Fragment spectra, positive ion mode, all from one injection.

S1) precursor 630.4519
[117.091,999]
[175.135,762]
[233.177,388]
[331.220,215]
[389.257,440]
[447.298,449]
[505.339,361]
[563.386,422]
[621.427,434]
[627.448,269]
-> Unassigned. It comes off at 516 s.

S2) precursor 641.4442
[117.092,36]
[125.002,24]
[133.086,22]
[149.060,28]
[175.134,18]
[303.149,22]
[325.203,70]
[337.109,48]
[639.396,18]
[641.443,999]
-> Best ion formula, uncertain: C39H61O7+. This spectrum alone may not be enough to confirm it. It comes off at 518 s.
Annotated peaks: 641.443 C39H61O7+ (precursor); 337.109 C20H17O5+; 325.203 C18H29O5+; 175.134 C9H19O3+; 149.060 C9H9O2+; 117.092 C6H13O2+

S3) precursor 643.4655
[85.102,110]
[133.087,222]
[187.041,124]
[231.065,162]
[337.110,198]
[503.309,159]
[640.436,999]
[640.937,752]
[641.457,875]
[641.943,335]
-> Small ions: 133.087 C6H13O3+, 85.102 C6H13+. Possible markers: 133.087 (polyethylene glycol unit). It comes off at 526 s.

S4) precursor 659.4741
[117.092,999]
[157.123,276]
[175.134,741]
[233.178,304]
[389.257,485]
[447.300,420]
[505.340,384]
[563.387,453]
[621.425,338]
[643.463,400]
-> No annotation. It comes off at 527 s.

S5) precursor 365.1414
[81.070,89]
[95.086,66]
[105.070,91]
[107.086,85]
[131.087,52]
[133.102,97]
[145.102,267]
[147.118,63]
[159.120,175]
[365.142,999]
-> Best ion formula, uncertain: C22H21O5+. It comes off at 529 s.
Annotated peaks: 365.142 C22H21O5+ (precursor); 147.118 C11H15+; 145.102 C11H13+; 133.102 C10H13+; 131.087 C10H11+; 107.086 C8H11+; 105.070 C8H9+; 95.086 C7H11+; 81.070 C6H9+

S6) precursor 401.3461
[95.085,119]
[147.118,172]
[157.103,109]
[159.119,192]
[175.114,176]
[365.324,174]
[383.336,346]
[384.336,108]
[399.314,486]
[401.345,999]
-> C27H45O2+; most likely C27H44O2 as [M+H]+. No structure assigned. This scan alone may not settle the call. It comes off at 537 s.
Annotated peaks: 401.345 C27H45O2+ (precursor); 365.324 C27H41+; 175.114 C12H15O+; 157.103 C12H13+; 147.118 C11H15+; 95.085 C7H11+
Structure candidates for C27H44O2 [M+H]+, most likely first: 7-Oxocholesterol, CC(C)CCCC(C)C1CCC2C3C(=O)C=C4CC(O)CCC4(C)C3CCC12C: 30%; 5alpha-Cholestane-3,6-dione, CC(C)CCCC(C)C1CCC2C3CC(=O)C4CC(=O)CCC4(C)C3CCC12C: 11%; alfacalcidol, C=C1C(=CC=C2CCCC3(C)C2CCC3C(C)CCCC(C)C)CC(O)CC1O: 9%; cholesta-5,7-dien-3beta,4beta-diol, CC(C)CCCC(C)C1CCC2C3=CC=C4C(O)C(O)CCC4(C)C3CCC21C: 9%; CC(C)CCCC(C)C1CCC2C3CCC4=CC(=O)C(O)CC4(C)C3CCC12C: 5%; not listed: 36%

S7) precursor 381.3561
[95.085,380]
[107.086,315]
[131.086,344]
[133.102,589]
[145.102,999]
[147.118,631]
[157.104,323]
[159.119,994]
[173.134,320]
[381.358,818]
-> Small ions: 173.134 C13H17+, 159.119 C12H15+, 147.118 C11H15+, 145.102 C11H13+, 133.102 C10H13+, 131.086 C10H11+, 107.086 C8H11+. Tentative formulas, best first: C28H45+ 0.43. It comes off at 539 s.

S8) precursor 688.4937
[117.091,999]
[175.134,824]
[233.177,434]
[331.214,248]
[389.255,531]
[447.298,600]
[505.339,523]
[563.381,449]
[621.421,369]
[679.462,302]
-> Not annotated. It comes off at 541 s.

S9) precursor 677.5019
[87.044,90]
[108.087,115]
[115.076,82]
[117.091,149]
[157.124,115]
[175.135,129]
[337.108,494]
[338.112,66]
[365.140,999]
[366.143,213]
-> Small ions: 157.124 C9H17O2+, 87.044 C4H7O2+. Tentative formulas, best first: C38H70NaO8+ 0.17. It comes off at 542 s.

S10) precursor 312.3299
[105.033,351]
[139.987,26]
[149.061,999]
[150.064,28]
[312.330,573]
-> Ion formula C20H42NO+; adduct and structure open. This scan alone may not settle the call. Some main peaks are unassigned, so the spectrum may be mixed. It comes off at 545 s.

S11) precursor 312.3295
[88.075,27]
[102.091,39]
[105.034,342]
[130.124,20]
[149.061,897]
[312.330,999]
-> Ion formula C20H42NO+; adduct and structure open. This scan alone may not settle the call. It comes off at 550 s.

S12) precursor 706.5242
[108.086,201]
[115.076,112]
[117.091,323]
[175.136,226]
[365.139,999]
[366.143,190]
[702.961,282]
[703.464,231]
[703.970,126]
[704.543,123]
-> Best ion formula, uncertain: C41H73NO6P+. This ion alone may not settle the call. It comes off at 551 s.

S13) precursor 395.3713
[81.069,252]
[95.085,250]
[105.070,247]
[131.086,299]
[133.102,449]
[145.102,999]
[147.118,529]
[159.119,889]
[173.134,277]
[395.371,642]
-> C29H47+; most likely C29H50O2 as [M+H-2H2O]+. No structure assigned. It comes off at 557 s.
Annotated peaks: 395.371 C29H47+ (precursor); 173.134 C13H17+; 159.119 C12H15+; 147.118 C11H15+; 145.102 C11H13+; 133.102 C10H13+; 131.086 C10H11+; 105.070 C8H9+; 95.085 C7H11+; 81.069 C6H9+

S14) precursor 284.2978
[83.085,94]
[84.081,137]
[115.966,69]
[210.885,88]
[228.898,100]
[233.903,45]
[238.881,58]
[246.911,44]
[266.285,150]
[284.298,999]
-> C18H38NO+; most likely C18H37NO as [M+H]+. No structure assigned. It comes off at 557 s.

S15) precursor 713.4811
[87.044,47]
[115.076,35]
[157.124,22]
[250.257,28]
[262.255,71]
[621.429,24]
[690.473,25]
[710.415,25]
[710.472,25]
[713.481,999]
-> Small ions: 157.124 C9H17O2+, 87.044 C4H7O2+. It comes off at 562 s.

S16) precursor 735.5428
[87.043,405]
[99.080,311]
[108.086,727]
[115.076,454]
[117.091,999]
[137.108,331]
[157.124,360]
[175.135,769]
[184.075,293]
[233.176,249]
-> Best ion formula, uncertain: C42H76N2O6P+. This scan alone may not settle the call. It comes off at 564 s.
Annotated peaks: 184.075 C5H15NO4P+; 175.135 C9H19O3+; 157.124 C9H17O2+; 137.108 C8H13N2+; 117.091 C6H13O2+; 115.076 C6H11O2+; 99.080 C6H11O+; 87.043 C4H7O2+

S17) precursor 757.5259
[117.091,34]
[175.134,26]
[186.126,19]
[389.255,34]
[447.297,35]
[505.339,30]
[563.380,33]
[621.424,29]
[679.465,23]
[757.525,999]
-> Best ion formula, uncertain: C42H75N2NaO6P+. This ion alone may not settle the call. It comes off at 565 s.
Annotated peaks: 757.525 C42H75N2NaO6P+ (precursor); 563.380 C32H54NO5P+•; 505.339 C23H51N2NaO6P+; 389.255 C17H39N2NaO4P+; 186.126 C11H17NNa+; 175.134 C9H19O3+; 117.091 C6H13O2+

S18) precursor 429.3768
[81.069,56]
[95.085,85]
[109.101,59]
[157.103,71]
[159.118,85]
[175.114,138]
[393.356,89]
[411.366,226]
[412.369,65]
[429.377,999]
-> [M+H]+ of C29H48O2; a weak lead is CCC(CCC(C)C1CCC2C3C(=O)C=C4CC(O)CCC4(C)C3CCC12C)C(C)C or something close to it. It comes off at 566 s.
Annotated peaks: 429.377 C29H49O2+ (precursor); 411.366 C29H47O+; 393.356 C29H45+; 175.114 C12H15O+; 159.118 C12H15+; 157.103 C12H13+; 109.101 C8H13+; 95.085 C7H11+
Structure candidates for C29H48O2 [M+H]+, most likely first: CCC(CCC(C)C1CCC2C3C(=O)C=C4CC(O)CCC4(C)C3CCC12C)C(C)C: 24%; 6alpha-hydroxystigmast-4-en-3-one, CCC(CCC(C)C1CCC2C3CC(O)C4=CC(=O)CCC4(C)C3CCC12C)C(C)C: 10%; CCC(CCC(C)C1CCC2C3C(C=O)=C4CC(O)CCC4(C)C3CCC12C)C(C)C: 5%; not listed: 61%

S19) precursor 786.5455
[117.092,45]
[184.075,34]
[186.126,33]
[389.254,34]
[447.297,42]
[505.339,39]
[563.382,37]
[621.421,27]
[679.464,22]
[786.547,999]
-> Likely the lipid PC O-36:6 (C44H78NO7P, [M+Na]+). This ion alone may not settle the call. It comes off at 575 s.
Annotated peaks: 786.547 C44H78NNaO7P+ (precursor); 679.464 C38H66NO7P+•; 621.421 C35H60NO6P+•; 186.126 C11H17NNa+; 117.092 C6H13O2+

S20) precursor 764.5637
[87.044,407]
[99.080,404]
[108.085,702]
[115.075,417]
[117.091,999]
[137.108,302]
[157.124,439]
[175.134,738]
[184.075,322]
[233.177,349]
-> Likely the lipid PC O-36:6 (C44H78NO7P, [M+H]+). This scan alone may not settle the call. It comes off at 578 s.
Annotated peaks: 233.177 C12H25O4+; 184.075 C5H15NO4P+; 175.134 C9H19O3+; 157.124 C9H17O2+; 117.091 C6H13O2+; 115.075 C6H11O2+; 99.080 C6H11O+; 87.044 C4H7O2+

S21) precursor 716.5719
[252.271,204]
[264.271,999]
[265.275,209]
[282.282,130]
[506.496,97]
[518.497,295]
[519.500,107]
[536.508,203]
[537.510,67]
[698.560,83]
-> Likely the lipid HexCer 34:1;O3 (C40H77NO9, [M+H]+). It comes off at 586 s.
Annotated peaks: 698.560 C40H76NO8+; 536.508 C34H66NO3+; 518.497 C34H64NO2+; 506.496 C33H64NO2+; 282.282 C18H36NO+; 264.271 C18H34N+; 252.271 C17H34N+

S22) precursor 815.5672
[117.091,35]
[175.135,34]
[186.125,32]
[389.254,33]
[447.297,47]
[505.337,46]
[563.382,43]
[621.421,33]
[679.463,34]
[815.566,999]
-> Best ion formula, uncertain: C46H81NaO8P+. This ion alone may not settle the call. It comes off at 588 s.

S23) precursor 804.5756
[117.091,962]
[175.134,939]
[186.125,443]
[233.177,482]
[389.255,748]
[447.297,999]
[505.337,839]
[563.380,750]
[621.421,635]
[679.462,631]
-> Unassigned. It comes off at 588 s.

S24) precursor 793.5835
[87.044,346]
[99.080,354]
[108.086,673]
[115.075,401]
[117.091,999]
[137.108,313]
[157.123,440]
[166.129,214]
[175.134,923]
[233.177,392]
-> Small ions: 137.108 C8H13N2+, 87.044 C4H7O2+. It comes off at 589 s.

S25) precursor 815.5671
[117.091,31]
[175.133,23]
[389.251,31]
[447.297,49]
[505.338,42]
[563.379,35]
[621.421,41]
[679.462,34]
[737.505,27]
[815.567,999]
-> Best ion formula, uncertain: C46H81NaO8P+. This ion alone may not settle the call. It comes off at 593 s.

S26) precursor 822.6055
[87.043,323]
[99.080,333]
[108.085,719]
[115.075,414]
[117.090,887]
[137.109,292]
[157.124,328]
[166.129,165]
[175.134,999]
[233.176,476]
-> Small ions: 157.124 C9H17O2+, 137.109 C8H13N2+. It comes off at 603 s.

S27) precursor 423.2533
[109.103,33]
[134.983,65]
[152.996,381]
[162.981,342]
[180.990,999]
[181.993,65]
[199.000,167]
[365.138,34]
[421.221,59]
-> Tentatively dibutyl 2-dibutoxyphosphorylbutanedioate, CCCCOC(=O)CC(C(=O)OCCCC)P(=O)(OCCCC)OCCCC (C20H39O7P, [M+H]+). Class: Organic phosphonic acids and derivatives. It comes off at 607 s.
Annotated peaks: 199.000 C4H8O7P+; 180.990 C4H6O6P+; 162.981 C4H4O5P+; 152.996 C3H6O5P+
Structure candidates for C20H39O7P [M+H]+, most likely first: dibutyl 2-dibutoxyphosphorylbutanedioate, CCCCOC(=O)CC(C(=O)OCCCC)P(=O)(OCCCC)OCCCC: 63%; not listed: 37%

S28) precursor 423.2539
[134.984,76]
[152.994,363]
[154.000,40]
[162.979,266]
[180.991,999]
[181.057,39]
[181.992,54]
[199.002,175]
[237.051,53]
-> Tentatively dibutyl 2-dibutoxyphosphorylbutanedioate, CCCCOC(=O)CC(C(=O)OCCCC)P(=O)(OCCCC)OCCCC (C20H39O7P, [M+H]+). Class: Organic phosphonic acids and derivatives. It comes off at 609 s.
Annotated peaks: 199.002 C4H8O7P+; 180.991 C4H6O6P+; 134.984 C3H4O4P+
Structure candidates for C20H39O7P [M+H]+, most likely first: dibutyl 2-dibutoxyphosphorylbutanedioate, CCCCOC(=O)CC(C(=O)OCCCC)P(=O)(OCCCC)OCCCC: 64%; not listed: 36%

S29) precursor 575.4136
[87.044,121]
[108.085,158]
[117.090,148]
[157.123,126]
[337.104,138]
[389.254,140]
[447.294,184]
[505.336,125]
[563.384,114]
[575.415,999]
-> Small ions: 87.044 C4H7O2+. It comes off at 611 s.

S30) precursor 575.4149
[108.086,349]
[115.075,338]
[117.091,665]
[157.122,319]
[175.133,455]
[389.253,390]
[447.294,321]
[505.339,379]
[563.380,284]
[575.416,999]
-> No confident match or formula. It comes off at 617 s.

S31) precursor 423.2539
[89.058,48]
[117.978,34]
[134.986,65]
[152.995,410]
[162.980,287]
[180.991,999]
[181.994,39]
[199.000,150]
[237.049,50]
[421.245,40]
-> Tentatively dibutyl 2-dibutoxyphosphorylbutanedioate, CCCCOC(=O)CC(C(=O)OCCCC)P(=O)(OCCCC)OCCCC (C20H39O7P, [M+H]+). It comes off at 619 s.
Annotated peaks: 199.000 C4H8O7P+; 180.991 C4H6O6P+; 162.980 C4H4O5P+; 152.995 C3H6O5P+; 134.986 C3H4O4P+
Structure candidates for C20H39O7P [M+H]+, most likely first: dibutyl 2-dibutoxyphosphorylbutanedioate, CCCCOC(=O)CC(C(=O)OCCCC)P(=O)(OCCCC)OCCCC: 63%; not listed: 37%

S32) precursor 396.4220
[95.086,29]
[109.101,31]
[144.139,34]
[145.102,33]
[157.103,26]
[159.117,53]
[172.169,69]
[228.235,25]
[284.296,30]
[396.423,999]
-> Best ion formula, uncertain: C26H54NO+. It comes off at 620 s.

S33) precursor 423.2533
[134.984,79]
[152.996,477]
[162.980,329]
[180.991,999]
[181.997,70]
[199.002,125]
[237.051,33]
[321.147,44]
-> Tentatively dibutyl 2-dibutoxyphosphorylbutanedioate, CCCCOC(=O)CC(C(=O)OCCCC)P(=O)(OCCCC)OCCCC (C20H39O7P, [M+H]+). It comes off at 621 s.
Annotated peaks: 321.147 C14H26O6P+; 199.002 C4H8O7P+; 180.991 C4H6O6P+; 162.980 C4H4O5P+; 152.996 C3H6O5P+; 134.984 C3H4O4P+
Structure candidates for C20H39O7P [M+H]+, most likely first: dibutyl 2-dibutoxyphosphorylbutanedioate, CCCCOC(=O)CC(C(=O)OCCCC)P(=O)(OCCCC)OCCCC: 64%; not listed: 36%

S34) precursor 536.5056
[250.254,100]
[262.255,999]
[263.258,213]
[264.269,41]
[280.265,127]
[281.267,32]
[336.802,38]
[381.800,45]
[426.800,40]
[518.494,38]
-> Tentatively the lipid Cer 34:2;O2 (C34H65NO3, [M+H]+). It comes off at 621 s.
Annotated peaks: 280.265 C18H34NO+; 264.269 C18H34N+; 262.255 C18H32N+; 250.254 C17H32N+

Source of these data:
Source: Homo sapiens
Acquired on: maXis
Preparation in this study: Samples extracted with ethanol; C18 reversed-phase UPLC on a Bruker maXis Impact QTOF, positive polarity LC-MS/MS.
Material: feces
Clinical group: healthy late preterm infant
Method: C18 RP-UPLC maXis Impact positive mode
